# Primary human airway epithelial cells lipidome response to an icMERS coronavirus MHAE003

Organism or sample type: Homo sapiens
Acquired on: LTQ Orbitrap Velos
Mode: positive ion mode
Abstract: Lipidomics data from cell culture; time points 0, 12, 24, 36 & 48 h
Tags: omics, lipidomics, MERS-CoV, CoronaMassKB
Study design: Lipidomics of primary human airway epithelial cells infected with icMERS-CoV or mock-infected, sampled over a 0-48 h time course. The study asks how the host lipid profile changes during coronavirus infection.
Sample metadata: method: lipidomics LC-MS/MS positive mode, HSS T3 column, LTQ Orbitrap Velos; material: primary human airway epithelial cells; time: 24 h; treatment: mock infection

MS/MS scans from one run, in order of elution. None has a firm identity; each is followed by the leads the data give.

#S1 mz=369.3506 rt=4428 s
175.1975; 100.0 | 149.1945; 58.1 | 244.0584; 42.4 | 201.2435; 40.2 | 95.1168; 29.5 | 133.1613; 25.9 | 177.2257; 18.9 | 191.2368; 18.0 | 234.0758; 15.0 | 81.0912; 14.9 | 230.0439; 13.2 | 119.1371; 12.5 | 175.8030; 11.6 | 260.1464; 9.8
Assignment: Composition C27H45+; not identified further. A better scan would help confirm this. Much of the strong signal is not assigned to this ion.

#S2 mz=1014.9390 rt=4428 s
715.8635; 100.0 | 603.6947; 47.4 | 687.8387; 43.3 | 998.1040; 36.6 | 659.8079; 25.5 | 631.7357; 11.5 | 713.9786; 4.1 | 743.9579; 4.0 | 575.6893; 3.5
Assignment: Best ion formula, uncertain: C65H124NO6+.

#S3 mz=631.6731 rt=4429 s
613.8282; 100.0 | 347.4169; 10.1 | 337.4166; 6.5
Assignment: Composition C44H87O+; not identified further. A better scan would help confirm this. Much of the strong signal is not assigned to this ion.

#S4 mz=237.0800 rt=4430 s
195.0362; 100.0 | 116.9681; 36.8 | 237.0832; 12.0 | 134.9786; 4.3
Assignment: Probably not a sample metabolite as such: calcium adduct ion, CaC8H21O3S+. Confidence 0.93.

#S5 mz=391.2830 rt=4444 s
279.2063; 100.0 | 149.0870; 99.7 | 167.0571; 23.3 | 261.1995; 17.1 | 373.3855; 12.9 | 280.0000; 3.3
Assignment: Best ion formula, uncertain: C24H39O4+. A better scan would help confirm this. Much of the strong signal is not assigned to this ion.

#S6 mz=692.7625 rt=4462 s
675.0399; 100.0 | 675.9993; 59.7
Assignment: Reads as inorganic or metal-containing ion. A better scan would help confirm this. Confidence 0.78.

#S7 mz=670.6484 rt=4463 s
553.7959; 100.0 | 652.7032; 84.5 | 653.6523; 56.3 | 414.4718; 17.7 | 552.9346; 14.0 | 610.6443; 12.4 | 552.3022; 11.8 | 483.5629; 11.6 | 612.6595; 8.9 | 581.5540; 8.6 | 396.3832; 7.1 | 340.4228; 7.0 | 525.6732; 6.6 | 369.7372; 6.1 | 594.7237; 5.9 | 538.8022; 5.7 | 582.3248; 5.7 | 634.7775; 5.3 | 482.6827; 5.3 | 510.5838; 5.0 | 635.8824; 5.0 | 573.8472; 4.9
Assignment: Best ion formula, uncertain: C45H84NO2+.

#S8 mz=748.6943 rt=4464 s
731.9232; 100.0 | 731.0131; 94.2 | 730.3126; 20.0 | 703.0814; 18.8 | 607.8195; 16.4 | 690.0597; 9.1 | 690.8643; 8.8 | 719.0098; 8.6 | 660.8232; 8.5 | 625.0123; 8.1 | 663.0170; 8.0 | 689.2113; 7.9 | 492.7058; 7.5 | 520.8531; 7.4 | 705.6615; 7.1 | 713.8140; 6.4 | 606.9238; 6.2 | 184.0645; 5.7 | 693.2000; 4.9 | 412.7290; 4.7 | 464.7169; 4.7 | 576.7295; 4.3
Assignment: Best ion formula, uncertain: C51H90NO2+.
